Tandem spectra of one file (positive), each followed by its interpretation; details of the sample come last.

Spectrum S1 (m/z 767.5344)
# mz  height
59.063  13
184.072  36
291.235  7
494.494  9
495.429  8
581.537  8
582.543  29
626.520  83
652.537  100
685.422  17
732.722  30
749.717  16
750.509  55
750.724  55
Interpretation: Ion formula probably C42H76N2O8P+. Elutes at 573 s.

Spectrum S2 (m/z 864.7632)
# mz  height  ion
467.372  1  C28H51O5+
493.388  1  C30H53O5+
547.472  3  C35H63O4+
549.488  8  C35H65O4+
551.502  6  C35H67O4+
565.479  4  C35H65O5+
573.486  8
575.503  4  C37H67O4+
577.521  14  C37H69O4+
591.496  21  C37H67O5+
593.514  3  C37H69O5+
829.731  6  C53H97O6+
847.740  8  C53H99O7+
864.762  100  C53H102NO7+ (precursor)
Interpretation: Ion formula probably C53H102NO7+. Elutes at 577 s.

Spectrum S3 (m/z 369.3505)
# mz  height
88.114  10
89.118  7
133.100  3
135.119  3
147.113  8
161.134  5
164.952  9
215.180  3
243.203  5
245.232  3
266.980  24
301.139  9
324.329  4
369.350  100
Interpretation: Ion formula probably C27H45+. This scan alone may not settle the call. Elutes at 581 s.

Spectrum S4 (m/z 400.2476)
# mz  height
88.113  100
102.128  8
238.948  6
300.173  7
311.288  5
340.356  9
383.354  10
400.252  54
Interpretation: By mass alone: 102.128 C6H16N+, 88.113 C5H14N+. Ranked ion formulas (unconfirmed): C24H34NO4+ (38% of fragment height). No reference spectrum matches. Elutes at 584 s.

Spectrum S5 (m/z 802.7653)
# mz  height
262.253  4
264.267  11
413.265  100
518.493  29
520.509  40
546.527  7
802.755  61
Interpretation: Ion formula probably C52H100NO4+. This scan alone may not settle the call. Elutes at 585 s.

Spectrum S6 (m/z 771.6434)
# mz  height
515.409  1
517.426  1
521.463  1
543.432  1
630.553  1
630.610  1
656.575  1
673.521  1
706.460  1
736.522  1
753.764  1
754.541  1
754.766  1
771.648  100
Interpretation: Ion formula probably C49H87O6+. This scan alone may not settle the call. Elutes at 589 s.

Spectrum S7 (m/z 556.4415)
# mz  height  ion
89.064  3
133.086  6  C6H13O3+
177.113  7  C8H17O4+
251.100  3
269.104  2
278.142  1
302.162  2
327.197  2
371.228  14  C16H35O9+
371.254  1
409.981  4
413.277  4  C19H41O9+
539.431  4
556.444  100  C28H62NO9+ (precursor)
Interpretation: [M+NH4]+ of C28H58O9; a weak lead is Octaethylene glycol monododecyl ether, CCCCCCCCCCCCOCCOCCOCCOCCOCCOCCOCCOCCO or something close to it. Class: Organooxygen compounds. Confidence 0.52. Elutes at 591 s.
Ranked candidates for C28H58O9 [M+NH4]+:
- Octaethylene glycol monododecyl ether, CCCCCCCCCCCCOCCOCCOCCOCCOCCOCCOCCOCCO, p=0.32
- CCCCCCCCCCC(C)OCCOCCOCCOCCOCCOCCOCCOCCO (in silico), p=0.04
- something else, p=0.64

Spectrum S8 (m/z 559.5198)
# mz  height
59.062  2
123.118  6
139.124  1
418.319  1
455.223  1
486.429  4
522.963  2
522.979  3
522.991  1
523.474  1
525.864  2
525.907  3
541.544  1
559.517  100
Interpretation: By mass alone: 139.124 C8H15N2+, 123.118 C9H15+. Formula: undetermined. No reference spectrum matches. Elutes at 593 s.

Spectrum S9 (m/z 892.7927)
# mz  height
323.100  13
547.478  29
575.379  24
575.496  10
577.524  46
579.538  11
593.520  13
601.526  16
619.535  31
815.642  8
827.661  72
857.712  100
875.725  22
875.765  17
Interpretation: Ion formula probably C55H106NO7+. Elutes at 594 s.

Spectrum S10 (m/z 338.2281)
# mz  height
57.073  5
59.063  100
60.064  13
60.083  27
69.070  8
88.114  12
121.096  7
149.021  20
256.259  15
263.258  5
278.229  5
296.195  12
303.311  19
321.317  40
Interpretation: By mass alone: 121.096 C4H13N2O2+, 69.070 C5H9+. Formula: undetermined. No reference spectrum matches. Elutes at 608 s.

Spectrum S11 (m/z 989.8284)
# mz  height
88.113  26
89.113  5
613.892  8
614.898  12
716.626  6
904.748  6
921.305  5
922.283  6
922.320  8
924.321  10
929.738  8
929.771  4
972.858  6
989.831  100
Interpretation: Ion formula probably C63H109N2O6+. This ion alone may not settle the call. Elutes at 622 s.

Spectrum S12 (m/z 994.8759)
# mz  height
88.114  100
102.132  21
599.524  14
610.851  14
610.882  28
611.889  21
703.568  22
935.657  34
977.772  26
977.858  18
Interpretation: Ion formula probably C64H116NO6+. This scan alone may not settle the call. Elutes at 622 s.

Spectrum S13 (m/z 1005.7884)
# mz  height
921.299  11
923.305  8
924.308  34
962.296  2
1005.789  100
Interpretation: The ion is C65H106NaO6+. This ion alone may not settle the call. Elutes at 623 s.

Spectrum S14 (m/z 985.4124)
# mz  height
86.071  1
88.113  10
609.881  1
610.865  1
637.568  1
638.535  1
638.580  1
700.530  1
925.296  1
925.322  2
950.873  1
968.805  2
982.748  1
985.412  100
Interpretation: By mass alone: 88.113 C5H14N+, 86.071 C3H8N3+. Formula: undetermined. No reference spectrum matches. Elutes at 628 s.

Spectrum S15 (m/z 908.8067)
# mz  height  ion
339.287  5  C21H39O3+
563.530  8
563.553  4  C41H71+
623.502  27  C41H67O4+
625.517  77  C41H69O4+
627.535  8  C41H71O4+
651.536  100  C43H71O4+
891.786  9  C59H103O5+
Interpretation: Likely formula C59H102O5 ([M+NH4]+, ion C59H106NO5+). Class: Glycerolipids. This scan alone may not settle the call. Confidence 0.88. Elutes at 642 s.

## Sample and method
Organism: Mus musculus
Study design: Macrophages from wild type and RAGE knockout mice were left untreated or exposed to BSA control, palmitate plus oleate, or conditioned media from adipocytes treated with BSA or palmitate plus oleate. The study examines how fatty acids and genotype affect macrophage lipid levels, with 4 replicates per group.
Run details: method: QTOF positive mode; genotype: RAGE knockout; material: macrophages
Dataset: Metabolomics Workbench ST000684 - GNPS - Effect of fatty acids on macrophage (wild type versus knockout) lipid levels
Repository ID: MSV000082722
